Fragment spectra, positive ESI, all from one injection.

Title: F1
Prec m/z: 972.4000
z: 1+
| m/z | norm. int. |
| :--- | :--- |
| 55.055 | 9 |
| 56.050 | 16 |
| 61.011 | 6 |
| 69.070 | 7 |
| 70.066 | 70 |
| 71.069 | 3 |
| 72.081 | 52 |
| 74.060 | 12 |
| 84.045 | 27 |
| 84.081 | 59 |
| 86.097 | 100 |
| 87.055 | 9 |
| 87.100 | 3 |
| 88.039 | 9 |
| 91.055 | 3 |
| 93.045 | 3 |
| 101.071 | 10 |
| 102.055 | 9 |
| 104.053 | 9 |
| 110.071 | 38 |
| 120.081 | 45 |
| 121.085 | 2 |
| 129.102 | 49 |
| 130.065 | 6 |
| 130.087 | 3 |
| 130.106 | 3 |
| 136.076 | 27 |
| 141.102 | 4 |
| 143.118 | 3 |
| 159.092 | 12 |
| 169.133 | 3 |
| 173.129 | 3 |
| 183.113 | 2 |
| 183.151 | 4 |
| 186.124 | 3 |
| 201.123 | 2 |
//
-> By mass alone: 159.092 C10H11N2+, 136.076 C8H10NO+, 130.065 C9H8N+, 129.102 C6H13N2O+, 120.081 C8H10N+, 110.071 C5H8N3+, 102.055 C4H8NO2+, 101.071 C4H9N2O+, 88.039 C3H6NO2+, 87.055 C3H7N2O+, 86.097 C5H12N+, 84.081 C5H10N+, 84.045 C4H6NO+, 74.060 C3H8NO+, 72.081 C4H10N+, 70.066 C4H8N+, 69.070 C5H9+, 56.050 C3H6N+, 55.055 C4H7+. Often a marker: 136.076 (tyrosine immonium), 120.081 (phenylalanine immonium), 110.071 (histidine immonium); isomers are possible. Eluted at 5.2 min.

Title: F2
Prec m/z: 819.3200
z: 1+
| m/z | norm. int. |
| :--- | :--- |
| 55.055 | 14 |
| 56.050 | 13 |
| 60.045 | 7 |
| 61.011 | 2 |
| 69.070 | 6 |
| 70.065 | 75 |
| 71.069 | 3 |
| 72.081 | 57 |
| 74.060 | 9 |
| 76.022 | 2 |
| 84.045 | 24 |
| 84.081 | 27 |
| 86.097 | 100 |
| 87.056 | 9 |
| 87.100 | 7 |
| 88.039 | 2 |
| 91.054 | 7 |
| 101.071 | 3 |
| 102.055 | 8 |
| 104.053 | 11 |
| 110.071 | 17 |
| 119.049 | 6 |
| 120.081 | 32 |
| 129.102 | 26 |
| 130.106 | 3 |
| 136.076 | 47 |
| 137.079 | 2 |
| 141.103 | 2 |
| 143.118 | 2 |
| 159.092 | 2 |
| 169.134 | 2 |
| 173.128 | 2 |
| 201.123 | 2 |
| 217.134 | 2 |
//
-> By mass alone: 136.076 C8H10NO+, 129.102 C6H13N2O+, 120.081 C8H10N+, 110.071 C5H8N3+, 102.055 C4H8NO2+, 91.054 C7H7+, 87.056 C3H7N2O+, 86.097 C5H12N+, 84.081 C5H10N+, 84.045 C4H6NO+, 74.060 C3H8NO+, 72.081 C4H10N+, 70.065 C4H8N+, 69.070 C5H9+, 60.045 C2H6NO+, 56.050 C3H6N+, 55.055 C4H7+. Often a marker: 136.076 (tyrosine immonium), 120.081 (phenylalanine immonium), 110.071 (histidine immonium); isomers are possible. Eluted at 5.6 min.

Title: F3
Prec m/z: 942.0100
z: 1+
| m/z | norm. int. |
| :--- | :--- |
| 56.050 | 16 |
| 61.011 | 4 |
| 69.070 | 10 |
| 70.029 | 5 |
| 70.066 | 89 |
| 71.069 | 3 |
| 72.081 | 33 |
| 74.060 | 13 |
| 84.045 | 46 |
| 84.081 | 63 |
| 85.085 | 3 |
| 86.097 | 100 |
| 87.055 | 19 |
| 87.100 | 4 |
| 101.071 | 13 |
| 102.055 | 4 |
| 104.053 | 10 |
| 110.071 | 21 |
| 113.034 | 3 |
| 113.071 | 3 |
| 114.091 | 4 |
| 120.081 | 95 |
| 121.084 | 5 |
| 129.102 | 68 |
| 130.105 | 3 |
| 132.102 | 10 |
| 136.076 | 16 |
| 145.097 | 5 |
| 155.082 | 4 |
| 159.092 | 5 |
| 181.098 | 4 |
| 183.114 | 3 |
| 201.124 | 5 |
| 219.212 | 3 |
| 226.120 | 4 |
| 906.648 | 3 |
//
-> By mass alone: 136.076 C8H10NO+, 132.102 C6H14NO2+, 129.102 C6H13N2O+, 120.081 C8H10N+, 110.071 C5H8N3+, 101.071 C4H9N2O+, 87.055 C3H7N2O+, 86.097 C5H12N+, 84.081 C5H10N+, 84.045 C4H6NO+, 74.060 C3H8NO+, 72.081 C4H10N+, 70.066 C4H8N+, 70.029 C3H4NO+, 69.070 C5H9+, 56.050 C3H6N+. Often a marker: 136.076 (tyrosine immonium), 120.081 (phenylalanine immonium), 110.071 (histidine immonium); isomers are possible. Eluted at 4.4 min.

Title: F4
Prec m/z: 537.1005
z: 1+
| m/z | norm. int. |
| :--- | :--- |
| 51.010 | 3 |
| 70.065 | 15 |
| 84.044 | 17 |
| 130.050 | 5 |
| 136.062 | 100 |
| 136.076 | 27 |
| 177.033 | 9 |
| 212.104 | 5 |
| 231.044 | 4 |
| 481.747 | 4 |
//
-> By mass alone: 136.076 C8H10NO+, 136.062 C5H6N5+, 84.044 C4H6NO+, 70.065 C4H8N+. Often a marker: 136.076 (tyrosine immonium), 136.062 (protonated adenine), 84.044 (glutamate or glutamine fragment); isomers are possible. Eluted at 2.3 min.

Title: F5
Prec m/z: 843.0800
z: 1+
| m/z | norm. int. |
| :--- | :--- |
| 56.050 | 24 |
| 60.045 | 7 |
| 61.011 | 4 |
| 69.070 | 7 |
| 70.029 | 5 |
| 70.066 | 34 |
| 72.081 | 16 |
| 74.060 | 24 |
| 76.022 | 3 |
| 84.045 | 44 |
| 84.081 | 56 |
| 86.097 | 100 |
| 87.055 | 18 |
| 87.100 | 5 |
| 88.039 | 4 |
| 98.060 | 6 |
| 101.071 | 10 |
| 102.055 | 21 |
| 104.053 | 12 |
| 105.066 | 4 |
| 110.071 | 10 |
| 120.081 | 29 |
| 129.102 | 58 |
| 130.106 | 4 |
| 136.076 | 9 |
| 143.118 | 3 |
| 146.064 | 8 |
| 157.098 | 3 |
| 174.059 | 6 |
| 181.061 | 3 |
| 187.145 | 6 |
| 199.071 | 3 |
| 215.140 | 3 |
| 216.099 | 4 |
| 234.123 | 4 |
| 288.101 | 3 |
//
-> By mass alone: 136.076 C8H10NO+, 129.102 C6H13N2O+, 120.081 C8H10N+, 110.071 C5H8N3+, 102.055 C4H8NO2+, 101.071 C4H9N2O+, 98.060 C5H8NO+, 87.055 C3H7N2O+, 86.097 C5H12N+, 84.081 C5H10N+, 84.045 C4H6NO+, 74.060 C3H8NO+, 72.081 C4H10N+, 70.066 C4H8N+, 69.070 C5H9+, 60.045 C2H6NO+, 56.050 C3H6N+. Often a marker: 120.081 (phenylalanine immonium), 86.097 (leucine or isoleucine immonium), 84.081 (lysine or pipecolate immonium); isomers are possible. Eluted at 4.0 min.

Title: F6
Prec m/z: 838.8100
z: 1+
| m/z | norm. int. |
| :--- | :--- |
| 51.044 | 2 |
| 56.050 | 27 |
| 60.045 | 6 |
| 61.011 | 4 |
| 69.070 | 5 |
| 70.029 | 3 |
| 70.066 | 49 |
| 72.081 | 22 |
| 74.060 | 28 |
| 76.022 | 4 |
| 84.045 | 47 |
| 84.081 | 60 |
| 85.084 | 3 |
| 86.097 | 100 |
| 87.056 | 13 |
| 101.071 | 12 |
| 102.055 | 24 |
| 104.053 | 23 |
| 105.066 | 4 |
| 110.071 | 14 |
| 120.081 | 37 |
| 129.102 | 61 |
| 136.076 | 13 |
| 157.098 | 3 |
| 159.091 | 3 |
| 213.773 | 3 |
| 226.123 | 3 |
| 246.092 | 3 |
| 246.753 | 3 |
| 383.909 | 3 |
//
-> By mass alone: 136.076 C8H10NO+, 129.102 C6H13N2O+, 120.081 C8H10N+, 110.071 C5H8N3+, 102.055 C4H8NO2+, 101.071 C4H9N2O+, 87.056 C3H7N2O+, 86.097 C5H12N+, 84.081 C5H10N+, 84.045 C4H6NO+, 74.060 C3H8NO+, 72.081 C4H10N+, 70.066 C4H8N+, 69.070 C5H9+, 60.045 C2H6NO+, 56.050 C3H6N+. Often a marker: 120.081 (phenylalanine immonium), 86.097 (leucine or isoleucine immonium), 84.081 (lysine or pipecolate immonium); isomers are possible. Eluted at 4.3 min.

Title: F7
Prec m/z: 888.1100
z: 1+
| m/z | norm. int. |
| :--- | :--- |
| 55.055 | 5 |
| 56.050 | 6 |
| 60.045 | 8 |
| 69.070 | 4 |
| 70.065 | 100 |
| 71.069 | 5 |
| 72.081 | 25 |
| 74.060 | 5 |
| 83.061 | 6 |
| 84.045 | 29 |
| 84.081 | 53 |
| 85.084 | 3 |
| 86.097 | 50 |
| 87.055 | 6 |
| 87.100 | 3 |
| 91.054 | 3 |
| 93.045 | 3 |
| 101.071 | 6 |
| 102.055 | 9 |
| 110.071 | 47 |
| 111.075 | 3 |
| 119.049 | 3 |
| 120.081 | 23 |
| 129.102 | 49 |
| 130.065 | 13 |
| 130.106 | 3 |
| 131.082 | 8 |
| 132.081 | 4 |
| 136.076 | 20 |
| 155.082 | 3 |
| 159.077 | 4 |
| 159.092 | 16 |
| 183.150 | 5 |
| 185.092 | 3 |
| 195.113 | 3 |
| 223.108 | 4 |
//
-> By mass alone: 159.092 C10H11N2+, 136.076 C8H10NO+, 131.082 C5H11N2O2+, 130.065 C9H8N+, 129.102 C6H13N2O+, 120.081 C8H10N+, 110.071 C5H8N3+, 102.055 C4H8NO2+, 101.071 C4H9N2O+, 87.055 C3H7N2O+, 86.097 C5H12N+, 84.081 C5H10N+, 84.045 C4H6NO+, 83.061 C4H7N2+, 72.081 C4H10N+, 70.065 C4H8N+, 60.045 C2H6NO+, 56.050 C3H6N+. Often a marker: 159.092 (tryptophan immonium), 136.076 (tyrosine immonium), 120.081 (phenylalanine immonium); isomers are possible. Eluted at 4.5 min.

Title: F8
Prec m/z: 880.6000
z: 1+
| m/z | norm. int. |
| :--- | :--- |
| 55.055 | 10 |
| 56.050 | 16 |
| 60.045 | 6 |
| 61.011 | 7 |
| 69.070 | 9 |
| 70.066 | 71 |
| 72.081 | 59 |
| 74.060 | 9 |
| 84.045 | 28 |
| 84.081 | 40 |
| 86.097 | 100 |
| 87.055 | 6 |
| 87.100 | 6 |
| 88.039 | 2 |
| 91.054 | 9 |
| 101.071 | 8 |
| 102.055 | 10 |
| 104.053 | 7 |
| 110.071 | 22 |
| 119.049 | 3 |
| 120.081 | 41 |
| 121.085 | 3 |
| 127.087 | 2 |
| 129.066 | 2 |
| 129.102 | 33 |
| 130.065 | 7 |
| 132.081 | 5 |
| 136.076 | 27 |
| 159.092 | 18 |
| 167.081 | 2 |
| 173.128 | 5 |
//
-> By mass alone: 173.128 C8H17N2O2+, 159.092 C10H11N2+, 136.076 C8H10NO+, 132.081 C9H10N+, 130.065 C9H8N+, 129.102 C6H13N2O+, 120.081 C8H10N+, 110.071 C5H8N3+, 102.055 C4H8NO2+, 101.071 C4H9N2O+, 91.054 C7H7+, 87.055 C3H7N2O+, 86.097 C5H12N+, 84.081 C5H10N+, 84.045 C4H6NO+, 74.060 C3H8NO+, 72.081 C4H10N+, 70.066 C4H8N+, 69.070 C5H9+, 60.045 C2H6NO+, 56.050 C3H6N+, 55.055 C4H7+. Often a marker: 159.092 (tryptophan immonium), 136.076 (tyrosine immonium), 120.081 (phenylalanine immonium); isomers are possible. Eluted at 4.8 min.

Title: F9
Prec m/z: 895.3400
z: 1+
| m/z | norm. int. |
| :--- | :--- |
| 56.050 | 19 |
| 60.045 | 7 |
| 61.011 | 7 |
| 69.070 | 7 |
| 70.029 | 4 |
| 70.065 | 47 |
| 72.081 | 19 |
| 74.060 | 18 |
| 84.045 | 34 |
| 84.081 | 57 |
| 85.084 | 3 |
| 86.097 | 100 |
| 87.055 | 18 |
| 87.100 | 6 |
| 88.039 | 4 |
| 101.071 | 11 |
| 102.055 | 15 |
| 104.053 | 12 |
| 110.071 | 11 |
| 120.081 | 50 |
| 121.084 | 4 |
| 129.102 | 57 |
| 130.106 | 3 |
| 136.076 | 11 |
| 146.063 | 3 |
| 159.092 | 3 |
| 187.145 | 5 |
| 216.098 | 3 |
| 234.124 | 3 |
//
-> By mass alone: 136.076 C8H10NO+, 129.102 C6H13N2O+, 120.081 C8H10N+, 110.071 C5H8N3+, 102.055 C4H8NO2+, 101.071 C4H9N2O+, 87.055 C3H7N2O+, 86.097 C5H12N+, 84.081 C5H10N+, 84.045 C4H6NO+, 74.060 C3H8NO+, 72.081 C4H10N+, 70.065 C4H8N+, 69.070 C5H9+, 60.045 C2H6NO+, 56.050 C3H6N+. Often a marker: 120.081 (phenylalanine immonium), 86.097 (leucine or isoleucine immonium), 84.081 (lysine or pipecolate immonium); isomers are possible. Eluted at 4.4 min.

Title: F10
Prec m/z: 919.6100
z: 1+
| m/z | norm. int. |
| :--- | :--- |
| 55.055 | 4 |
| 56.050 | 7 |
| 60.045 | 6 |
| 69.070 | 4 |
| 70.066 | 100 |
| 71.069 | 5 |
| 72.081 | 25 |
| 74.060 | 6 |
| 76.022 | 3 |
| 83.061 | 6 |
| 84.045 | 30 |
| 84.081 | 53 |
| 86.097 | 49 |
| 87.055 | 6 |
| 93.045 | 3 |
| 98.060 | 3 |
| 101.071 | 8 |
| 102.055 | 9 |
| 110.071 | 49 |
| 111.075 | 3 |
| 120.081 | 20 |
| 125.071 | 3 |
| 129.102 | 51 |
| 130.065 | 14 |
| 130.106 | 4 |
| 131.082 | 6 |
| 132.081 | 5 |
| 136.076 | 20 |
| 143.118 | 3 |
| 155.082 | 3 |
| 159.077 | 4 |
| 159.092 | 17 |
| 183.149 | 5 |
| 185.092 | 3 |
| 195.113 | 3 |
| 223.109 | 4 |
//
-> By mass alone: 159.092 C10H11N2+, 136.076 C8H10NO+, 131.082 C5H11N2O2+, 130.065 C9H8N+, 129.102 C6H13N2O+, 120.081 C8H10N+, 110.071 C5H8N3+, 102.055 C4H8NO2+, 101.071 C4H9N2O+, 87.055 C3H7N2O+, 86.097 C5H12N+, 84.081 C5H10N+, 84.045 C4H6NO+, 83.061 C4H7N2+, 74.060 C3H8NO+, 72.081 C4H10N+, 70.066 C4H8N+, 60.045 C2H6NO+, 56.050 C3H6N+. Often a marker: 159.092 (tryptophan immonium), 136.076 (tyrosine immonium), 120.081 (phenylalanine immonium); isomers are possible. Eluted at 4.5 min.

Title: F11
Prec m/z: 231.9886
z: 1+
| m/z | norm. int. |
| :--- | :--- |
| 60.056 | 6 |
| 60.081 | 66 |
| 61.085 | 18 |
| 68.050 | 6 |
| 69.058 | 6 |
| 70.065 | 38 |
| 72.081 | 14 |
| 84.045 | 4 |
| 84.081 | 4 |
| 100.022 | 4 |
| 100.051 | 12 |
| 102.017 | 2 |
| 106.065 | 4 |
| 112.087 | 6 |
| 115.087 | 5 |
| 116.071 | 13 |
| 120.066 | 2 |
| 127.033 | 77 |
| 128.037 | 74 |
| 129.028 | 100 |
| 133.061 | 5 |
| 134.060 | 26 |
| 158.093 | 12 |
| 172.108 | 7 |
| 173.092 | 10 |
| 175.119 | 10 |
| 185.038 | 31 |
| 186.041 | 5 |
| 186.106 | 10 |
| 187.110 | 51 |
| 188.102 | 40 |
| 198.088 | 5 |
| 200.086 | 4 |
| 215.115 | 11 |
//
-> No confident match or formula. Eluted at 0.3 min.

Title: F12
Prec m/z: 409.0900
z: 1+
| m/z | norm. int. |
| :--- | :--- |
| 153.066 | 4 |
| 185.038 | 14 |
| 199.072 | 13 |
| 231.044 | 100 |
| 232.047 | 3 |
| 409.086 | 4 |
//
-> Formula candidates: C18H21N2O5S2+ (100% of fragment height). Eluted at 0.3 min.

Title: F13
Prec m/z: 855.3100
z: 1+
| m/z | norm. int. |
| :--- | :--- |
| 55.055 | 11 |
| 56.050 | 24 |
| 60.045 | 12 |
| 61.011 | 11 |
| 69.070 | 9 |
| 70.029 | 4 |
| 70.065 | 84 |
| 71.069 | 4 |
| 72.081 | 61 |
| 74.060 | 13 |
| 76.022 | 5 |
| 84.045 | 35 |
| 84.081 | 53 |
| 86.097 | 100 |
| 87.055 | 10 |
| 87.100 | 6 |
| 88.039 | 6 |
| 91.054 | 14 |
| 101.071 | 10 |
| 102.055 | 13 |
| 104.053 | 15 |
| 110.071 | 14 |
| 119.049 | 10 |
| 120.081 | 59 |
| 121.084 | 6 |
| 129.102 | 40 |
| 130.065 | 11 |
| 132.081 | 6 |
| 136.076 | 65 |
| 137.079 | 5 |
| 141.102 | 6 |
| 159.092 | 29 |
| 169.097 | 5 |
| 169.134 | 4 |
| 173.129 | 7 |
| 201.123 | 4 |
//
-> By mass alone: 173.129 C8H17N2O2+, 159.092 C10H11N2+, 141.102 C7H13N2O+, 136.076 C8H10NO+, 132.081 C9H10N+, 130.065 C9H8N+, 129.102 C6H13N2O+, 120.081 C8H10N+, 110.071 C5H8N3+, 102.055 C4H8NO2+, 101.071 C4H9N2O+, 91.054 C7H7+, 88.039 C3H6NO2+, 87.055 C3H7N2O+, 86.097 C5H12N+, 84.081 C5H10N+, 84.045 C4H6NO+, 74.060 C3H8NO+, 72.081 C4H10N+, 70.065 C4H8N+, 69.070 C5H9+, 60.045 C2H6NO+, 56.050 C3H6N+, 55.055 C4H7+. Often a marker: 159.092 (tryptophan immonium), 136.076 (tyrosine immonium), 120.081 (phenylalanine immonium); isomers are possible. Eluted at 4.8 min.

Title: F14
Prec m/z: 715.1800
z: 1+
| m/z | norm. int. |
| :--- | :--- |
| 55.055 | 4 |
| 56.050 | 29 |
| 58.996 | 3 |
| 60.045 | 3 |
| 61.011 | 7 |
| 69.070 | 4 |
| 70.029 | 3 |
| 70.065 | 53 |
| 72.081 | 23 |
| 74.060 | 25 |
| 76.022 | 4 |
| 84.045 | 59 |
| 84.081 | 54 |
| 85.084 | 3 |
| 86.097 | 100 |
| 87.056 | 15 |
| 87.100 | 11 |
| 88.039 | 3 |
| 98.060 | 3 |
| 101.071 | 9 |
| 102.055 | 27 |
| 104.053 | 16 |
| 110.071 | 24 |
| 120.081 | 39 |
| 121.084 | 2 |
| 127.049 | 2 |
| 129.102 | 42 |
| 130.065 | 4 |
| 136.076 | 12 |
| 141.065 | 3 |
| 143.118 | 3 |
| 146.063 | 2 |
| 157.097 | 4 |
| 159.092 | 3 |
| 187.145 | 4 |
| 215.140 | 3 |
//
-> By mass alone: 136.076 C8H10NO+, 129.102 C6H13N2O+, 120.081 C8H10N+, 110.071 C5H8N3+, 102.055 C4H8NO2+, 101.071 C4H9N2O+, 87.056 C3H7N2O+, 86.097 C5H12N+, 84.081 C5H10N+, 84.045 C4H6NO+, 74.060 C3H8NO+, 72.081 C4H10N+, 70.065 C4H8N+, 56.050 C3H6N+. Often a marker: 120.081 (phenylalanine immonium), 110.071 (histidine immonium), 86.097 (leucine or isoleucine immonium); isomers are possible. Eluted at 5.4 min.

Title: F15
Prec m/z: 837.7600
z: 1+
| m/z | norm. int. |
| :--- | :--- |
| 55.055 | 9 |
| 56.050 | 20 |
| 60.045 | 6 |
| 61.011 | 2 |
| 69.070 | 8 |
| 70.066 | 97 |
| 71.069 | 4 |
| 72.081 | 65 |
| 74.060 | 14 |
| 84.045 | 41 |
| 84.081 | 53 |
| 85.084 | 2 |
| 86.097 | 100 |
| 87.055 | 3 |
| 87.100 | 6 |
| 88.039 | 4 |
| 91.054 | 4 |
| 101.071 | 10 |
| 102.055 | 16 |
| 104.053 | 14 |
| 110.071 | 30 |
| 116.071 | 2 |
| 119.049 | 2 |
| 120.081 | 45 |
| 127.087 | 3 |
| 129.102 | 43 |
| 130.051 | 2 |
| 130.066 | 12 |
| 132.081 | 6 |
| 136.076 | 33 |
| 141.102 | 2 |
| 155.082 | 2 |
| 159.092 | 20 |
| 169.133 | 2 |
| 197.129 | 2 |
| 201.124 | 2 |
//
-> By mass alone: 159.092 C10H11N2+, 136.076 C8H10NO+, 132.081 C9H10N+, 130.066 C9H8N+, 129.102 C6H13N2O+, 120.081 C8H10N+, 110.071 C5H8N3+, 102.055 C4H8NO2+, 101.071 C4H9N2O+, 86.097 C5H12N+, 84.081 C5H10N+, 84.045 C4H6NO+, 74.060 C3H8NO+, 72.081 C4H10N+, 70.066 C4H8N+, 69.070 C5H9+, 60.045 C2H6NO+, 56.050 C3H6N+, 55.055 C4H7+. Often a marker: 159.092 (tryptophan immonium), 136.076 (tyrosine immonium), 120.081 (phenylalanine immonium); isomers are possible. Eluted at 4.8 min.

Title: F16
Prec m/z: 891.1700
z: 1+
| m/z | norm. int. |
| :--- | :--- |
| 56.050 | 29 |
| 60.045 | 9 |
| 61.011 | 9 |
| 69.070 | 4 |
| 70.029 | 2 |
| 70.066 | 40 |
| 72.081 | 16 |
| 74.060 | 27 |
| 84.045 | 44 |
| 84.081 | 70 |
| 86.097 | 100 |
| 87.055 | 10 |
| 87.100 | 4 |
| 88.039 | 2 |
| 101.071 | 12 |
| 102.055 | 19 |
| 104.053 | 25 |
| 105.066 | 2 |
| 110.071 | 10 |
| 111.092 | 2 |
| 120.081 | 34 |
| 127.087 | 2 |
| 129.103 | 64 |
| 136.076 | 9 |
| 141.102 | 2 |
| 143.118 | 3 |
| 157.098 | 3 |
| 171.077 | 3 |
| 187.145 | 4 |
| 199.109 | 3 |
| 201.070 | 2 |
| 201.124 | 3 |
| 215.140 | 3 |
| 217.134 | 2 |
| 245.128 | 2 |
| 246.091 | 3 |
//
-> By mass alone: 136.076 C8H10NO+, 129.103 C6H13N2O+, 120.081 C8H10N+, 110.071 C5H8N3+, 102.055 C4H8NO2+, 101.071 C4H9N2O+, 87.055 C3H7N2O+, 86.097 C5H12N+, 84.081 C5H10N+, 84.045 C4H6NO+, 74.060 C3H8NO+, 72.081 C4H10N+, 70.066 C4H8N+, 60.045 C2H6NO+, 56.050 C3H6N+. Often a marker: 120.081 (phenylalanine immonium), 86.097 (leucine or isoleucine immonium), 84.081 (lysine or pipecolate immonium); isomers are possible. Eluted at 4.1 min.

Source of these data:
Sample origin: Mus musculus
Acquired on: Q Exactive
Method: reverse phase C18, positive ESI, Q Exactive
Extract: methanol-water (1:1)
Material: pancreas
Project: ABX 3D Mouse Plates 1-16
MassIVE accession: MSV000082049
